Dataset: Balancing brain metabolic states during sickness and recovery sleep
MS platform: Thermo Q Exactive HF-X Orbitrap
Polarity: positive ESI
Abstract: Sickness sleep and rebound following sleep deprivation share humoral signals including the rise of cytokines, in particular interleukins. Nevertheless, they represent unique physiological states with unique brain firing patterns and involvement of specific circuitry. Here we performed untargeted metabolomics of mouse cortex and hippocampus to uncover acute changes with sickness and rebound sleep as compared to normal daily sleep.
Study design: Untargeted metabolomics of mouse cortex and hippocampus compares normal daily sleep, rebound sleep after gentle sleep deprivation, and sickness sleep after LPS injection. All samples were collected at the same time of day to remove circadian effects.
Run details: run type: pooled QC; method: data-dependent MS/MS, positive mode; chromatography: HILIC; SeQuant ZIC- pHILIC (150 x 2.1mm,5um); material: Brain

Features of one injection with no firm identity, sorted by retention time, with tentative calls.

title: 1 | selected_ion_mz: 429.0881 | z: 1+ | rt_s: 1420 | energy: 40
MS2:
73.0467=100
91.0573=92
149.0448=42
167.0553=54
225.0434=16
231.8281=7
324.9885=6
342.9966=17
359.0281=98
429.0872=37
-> Likely siloxane background ion. Estimated probability 0.95.

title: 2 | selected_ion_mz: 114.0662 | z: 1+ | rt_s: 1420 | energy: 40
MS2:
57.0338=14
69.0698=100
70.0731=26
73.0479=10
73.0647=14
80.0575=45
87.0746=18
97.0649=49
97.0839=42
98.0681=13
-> Tentative composition C4H8N3O+. This spectrum alone may not be enough to confirm it. Some main peaks are unassigned, so the spectrum may be mixed. The spectrum may be mixed.

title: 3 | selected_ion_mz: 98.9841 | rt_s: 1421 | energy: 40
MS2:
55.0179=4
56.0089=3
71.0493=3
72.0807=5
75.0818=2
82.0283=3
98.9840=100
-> Tentative composition C2H4KO2+. Possibly formed in the source. The spectrum may be mixed.
